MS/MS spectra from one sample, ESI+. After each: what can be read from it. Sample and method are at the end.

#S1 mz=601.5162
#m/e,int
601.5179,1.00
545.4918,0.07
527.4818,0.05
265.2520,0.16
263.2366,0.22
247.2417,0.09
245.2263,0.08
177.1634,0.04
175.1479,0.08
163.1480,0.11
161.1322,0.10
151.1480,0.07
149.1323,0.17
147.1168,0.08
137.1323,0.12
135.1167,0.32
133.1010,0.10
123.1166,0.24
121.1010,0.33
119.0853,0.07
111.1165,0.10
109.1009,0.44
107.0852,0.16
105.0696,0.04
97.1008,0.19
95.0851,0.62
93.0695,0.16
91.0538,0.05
Main product ions: 121.1010 C9H13+, 109.1009 C8H13+, 95.0851 C7H11+. C39H69O4+; most likely C39H70O5 as [M+H-H2O]+. No structure assigned. tR 27.9 min.

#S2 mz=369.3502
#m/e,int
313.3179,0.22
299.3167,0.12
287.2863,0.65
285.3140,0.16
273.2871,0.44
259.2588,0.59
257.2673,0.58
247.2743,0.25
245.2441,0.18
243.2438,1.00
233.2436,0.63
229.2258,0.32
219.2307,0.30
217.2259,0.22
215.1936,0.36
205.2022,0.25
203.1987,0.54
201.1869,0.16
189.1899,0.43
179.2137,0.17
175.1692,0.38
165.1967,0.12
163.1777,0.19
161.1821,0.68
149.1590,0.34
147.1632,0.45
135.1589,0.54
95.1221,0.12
Composition C27H45+; not identified further. A better scan would help confirm this. Some main peaks are unassigned, so the spectrum may be mixed. tR 28.0 min.

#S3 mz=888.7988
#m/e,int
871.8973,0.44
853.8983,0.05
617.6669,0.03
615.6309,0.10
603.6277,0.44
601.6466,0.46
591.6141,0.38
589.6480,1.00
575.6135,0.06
Ion formula probably C56H106NO6+. A better scan would help confirm this. tR 28.0 min.

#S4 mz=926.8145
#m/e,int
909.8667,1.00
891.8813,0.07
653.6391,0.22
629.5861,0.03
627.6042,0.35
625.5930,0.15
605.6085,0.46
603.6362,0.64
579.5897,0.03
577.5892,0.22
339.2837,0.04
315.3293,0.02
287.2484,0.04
Ion formula probably C59H108NO6+. tR 28.1 min.

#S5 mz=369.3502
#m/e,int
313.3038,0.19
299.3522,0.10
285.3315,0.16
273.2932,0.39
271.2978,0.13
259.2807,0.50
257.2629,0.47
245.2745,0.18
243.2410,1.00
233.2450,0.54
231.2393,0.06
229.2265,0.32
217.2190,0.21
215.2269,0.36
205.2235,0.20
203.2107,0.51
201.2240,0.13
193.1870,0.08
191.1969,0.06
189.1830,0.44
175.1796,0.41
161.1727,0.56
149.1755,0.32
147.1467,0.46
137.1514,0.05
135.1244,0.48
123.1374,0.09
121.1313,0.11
Composition C27H45+; not identified further. A better scan would help confirm this. Some main peaks are unassigned, so the spectrum may be mixed. tR 28.1 min.

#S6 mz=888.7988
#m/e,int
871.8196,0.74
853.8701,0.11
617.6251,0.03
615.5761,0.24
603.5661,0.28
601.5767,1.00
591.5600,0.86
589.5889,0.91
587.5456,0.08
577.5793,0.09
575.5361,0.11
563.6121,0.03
Ion formula probably C56H106NO6+. tR 28.1 min.

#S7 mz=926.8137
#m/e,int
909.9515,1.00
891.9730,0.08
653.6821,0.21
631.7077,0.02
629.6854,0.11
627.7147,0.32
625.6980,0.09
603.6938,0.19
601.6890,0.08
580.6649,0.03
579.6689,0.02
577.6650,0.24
Ion formula probably C59H108NO6+. tR 28.0 min.

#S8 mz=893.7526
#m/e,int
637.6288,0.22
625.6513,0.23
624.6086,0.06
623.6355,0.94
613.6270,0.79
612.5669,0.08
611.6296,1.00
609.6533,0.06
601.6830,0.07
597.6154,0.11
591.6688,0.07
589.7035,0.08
Composition C56H102NaO6+; not identified further. A better scan would help confirm this. tR 28.1 min.

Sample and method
Organism or sample type: Homo sapiens
Mass spectrometer: LTQ Velos ETD
Sample metadata: method: LC-MS/MS lipidomics, positive mode; material: blood plasma
Data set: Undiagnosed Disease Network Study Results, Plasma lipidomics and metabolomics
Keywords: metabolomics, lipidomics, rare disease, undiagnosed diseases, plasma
